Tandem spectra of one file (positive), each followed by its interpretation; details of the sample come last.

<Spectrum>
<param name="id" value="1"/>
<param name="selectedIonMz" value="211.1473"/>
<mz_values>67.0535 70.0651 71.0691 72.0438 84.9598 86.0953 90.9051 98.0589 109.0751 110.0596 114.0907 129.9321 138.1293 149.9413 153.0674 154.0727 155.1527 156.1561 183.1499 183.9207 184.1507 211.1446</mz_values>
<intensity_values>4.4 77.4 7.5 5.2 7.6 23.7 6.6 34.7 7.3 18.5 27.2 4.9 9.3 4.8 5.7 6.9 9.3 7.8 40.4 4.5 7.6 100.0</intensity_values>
<ann>"C5H7+" "C4H8N+" "" "C3H6NO+" "" "C5H12N+" "" "C5H8NO+" "C6H9N2+" "C6H8NO+" "C6H12NO+" "" "" "" "" "" "" "" "C10H19N2O+" "" "" "C11H19N2O2+ (precursor)"</ann>
</Spectrum>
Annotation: Tentatively Cyclo(proline-leucine), CC(C)CC1NC(=O)C2CCCN2C1=O or a related isomer (C11H18N2O2, [M+H]+). Class: Carboxylic acids and derivatives. Retention time: 0.0 min.
Ranked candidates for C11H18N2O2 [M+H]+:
- Cyclo(proline-leucine), CC(C)CC1NC(=O)C2CCCN2C1=O (0.58)
- not listed (0.42)

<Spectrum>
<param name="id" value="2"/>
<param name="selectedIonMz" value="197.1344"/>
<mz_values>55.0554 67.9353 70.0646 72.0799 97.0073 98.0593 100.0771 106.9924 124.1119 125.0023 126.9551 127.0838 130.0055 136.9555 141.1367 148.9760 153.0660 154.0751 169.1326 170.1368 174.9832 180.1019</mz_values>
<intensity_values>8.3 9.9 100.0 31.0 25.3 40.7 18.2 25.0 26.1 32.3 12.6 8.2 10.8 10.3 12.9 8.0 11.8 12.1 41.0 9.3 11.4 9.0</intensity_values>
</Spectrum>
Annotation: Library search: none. No formula scored well. Fragments with one fitting formula: 72.0799 C4H10N+. Retention time: 0.2 min.

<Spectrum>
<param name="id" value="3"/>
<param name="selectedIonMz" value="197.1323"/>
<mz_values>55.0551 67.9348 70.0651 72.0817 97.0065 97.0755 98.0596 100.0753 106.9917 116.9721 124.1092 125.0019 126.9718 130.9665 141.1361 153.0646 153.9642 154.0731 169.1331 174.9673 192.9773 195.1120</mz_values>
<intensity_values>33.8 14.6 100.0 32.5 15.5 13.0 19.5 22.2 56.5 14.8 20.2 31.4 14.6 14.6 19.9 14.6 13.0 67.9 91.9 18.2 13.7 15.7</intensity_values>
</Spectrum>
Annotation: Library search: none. No formula scored well. Fragments with one fitting formula: 55.0551 C4H7+. Retention time: 0.3 min.

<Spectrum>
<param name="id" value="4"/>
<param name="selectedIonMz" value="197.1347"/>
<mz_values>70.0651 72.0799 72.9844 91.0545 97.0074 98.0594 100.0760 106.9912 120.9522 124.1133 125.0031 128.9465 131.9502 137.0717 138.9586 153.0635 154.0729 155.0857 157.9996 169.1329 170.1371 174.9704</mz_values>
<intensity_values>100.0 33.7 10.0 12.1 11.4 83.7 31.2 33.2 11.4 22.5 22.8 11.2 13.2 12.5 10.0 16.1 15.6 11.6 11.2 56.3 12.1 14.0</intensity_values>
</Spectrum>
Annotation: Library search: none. No formula scored well. Losses from the precursor: C3H6 to 155.0857. Fragments with one fitting formula: 91.0545 C7H7+, 72.0799 C4H10N+. Retention time: 0.3 min.

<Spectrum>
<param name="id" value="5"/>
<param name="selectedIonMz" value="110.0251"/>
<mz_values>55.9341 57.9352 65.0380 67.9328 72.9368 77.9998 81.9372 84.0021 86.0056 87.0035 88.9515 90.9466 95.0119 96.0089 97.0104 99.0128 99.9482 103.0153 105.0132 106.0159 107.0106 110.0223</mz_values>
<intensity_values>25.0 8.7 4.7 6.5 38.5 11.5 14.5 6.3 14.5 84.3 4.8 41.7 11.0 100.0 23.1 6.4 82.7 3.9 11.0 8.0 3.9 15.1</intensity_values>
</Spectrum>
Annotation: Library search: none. No formula scored well. Fragments with one fitting formula: 96.0089 C4H2NO2+. Retention time: 0.4 min.

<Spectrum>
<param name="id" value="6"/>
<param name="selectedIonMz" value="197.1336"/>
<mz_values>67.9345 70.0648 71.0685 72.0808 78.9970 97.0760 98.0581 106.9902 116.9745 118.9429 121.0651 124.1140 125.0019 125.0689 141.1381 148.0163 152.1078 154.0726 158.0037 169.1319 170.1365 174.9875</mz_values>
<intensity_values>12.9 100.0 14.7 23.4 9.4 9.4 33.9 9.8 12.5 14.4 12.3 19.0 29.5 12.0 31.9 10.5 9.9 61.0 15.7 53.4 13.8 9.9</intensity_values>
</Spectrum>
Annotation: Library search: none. No formula scored well. Retention time: 0.4 min.

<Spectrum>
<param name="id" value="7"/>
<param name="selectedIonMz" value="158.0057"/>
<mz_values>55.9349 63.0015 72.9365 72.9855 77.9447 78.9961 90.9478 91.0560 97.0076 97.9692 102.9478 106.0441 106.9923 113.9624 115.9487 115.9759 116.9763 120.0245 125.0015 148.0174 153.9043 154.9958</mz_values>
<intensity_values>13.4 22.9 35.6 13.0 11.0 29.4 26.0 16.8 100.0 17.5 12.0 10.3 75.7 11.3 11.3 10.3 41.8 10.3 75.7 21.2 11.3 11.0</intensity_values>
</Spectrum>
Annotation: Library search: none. No formula scored well. Retention time: 0.5 min.

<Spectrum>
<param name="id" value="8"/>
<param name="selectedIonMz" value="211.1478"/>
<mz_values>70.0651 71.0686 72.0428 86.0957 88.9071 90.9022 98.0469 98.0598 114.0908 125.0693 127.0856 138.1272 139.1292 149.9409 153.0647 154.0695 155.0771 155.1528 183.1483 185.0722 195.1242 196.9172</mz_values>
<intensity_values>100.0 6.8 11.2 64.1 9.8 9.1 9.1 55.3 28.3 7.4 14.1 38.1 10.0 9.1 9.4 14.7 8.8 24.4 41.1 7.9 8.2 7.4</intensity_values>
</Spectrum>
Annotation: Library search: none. No formula scored well. Retention time: 0.5 min.

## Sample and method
Organism or sample type: Stachybotrys
Acquired on: Xevo G2 Q-Tof
Study: Stachybotrys at
Repository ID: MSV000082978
